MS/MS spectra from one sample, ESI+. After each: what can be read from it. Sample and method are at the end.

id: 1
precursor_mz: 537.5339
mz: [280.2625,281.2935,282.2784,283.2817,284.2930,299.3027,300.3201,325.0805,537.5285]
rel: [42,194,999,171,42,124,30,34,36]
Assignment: Tentatively N-[2-(hexadecanoylamino)ethyl]hexadecanamide, CCCCCCCCCCCCCCCC(=O)NCCNC(=O)CCCCCCCCCCCCCCC or a related isomer (C34H68N2O2, [M+H]+). This scan alone may not settle the call. Estimated probability 0.69. Retention time: 674 s.
Fragment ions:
  282.2784 = C18H36NO+
  280.2625 = C18H34NO+
Structure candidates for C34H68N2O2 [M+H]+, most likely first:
  N-[2-(hexadecanoylamino)ethyl]hexadecanamide, CCCCCCCCCCCCCCCC(=O)NCCNC(=O)CCCCCCCCCCCCCCC: 0.69
  something else: 0.31

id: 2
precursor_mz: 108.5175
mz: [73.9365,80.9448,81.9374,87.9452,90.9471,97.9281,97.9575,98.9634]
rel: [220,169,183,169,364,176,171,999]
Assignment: Reads as inorganic or metal-containing ion. Estimated probability 0.80. Retention time: 733 s.

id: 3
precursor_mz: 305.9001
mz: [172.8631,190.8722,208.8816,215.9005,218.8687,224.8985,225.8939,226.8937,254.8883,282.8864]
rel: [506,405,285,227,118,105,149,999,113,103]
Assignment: Reads as inorganic or metal-containing ion. Estimated probability 0.80. Retention time: 739 s.

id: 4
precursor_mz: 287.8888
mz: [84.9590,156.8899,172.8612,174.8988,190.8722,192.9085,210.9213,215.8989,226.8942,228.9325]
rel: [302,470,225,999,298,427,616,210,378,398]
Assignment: Reads as inorganic or metal-containing ion. Estimated probability 0.65. Retention time: 743 s.

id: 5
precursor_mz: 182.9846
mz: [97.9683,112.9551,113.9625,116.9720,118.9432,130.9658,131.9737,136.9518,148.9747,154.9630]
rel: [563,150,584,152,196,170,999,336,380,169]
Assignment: Reads as inorganic or metal-containing ion. Estimated probability 0.80. Retention time: 745 s.

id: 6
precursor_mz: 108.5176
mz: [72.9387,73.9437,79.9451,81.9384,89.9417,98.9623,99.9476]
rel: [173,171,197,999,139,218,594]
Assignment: Reads as inorganic or metal-containing ion. Estimated probability 0.80. Retention time: 750 s.

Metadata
Sample origin: Homo sapiens
Mass spectrometer: maXis
Extract: methanol-water (4:1)
Method: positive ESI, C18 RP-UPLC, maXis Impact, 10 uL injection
Clinical group: healthy
Material: breast milk
Accession: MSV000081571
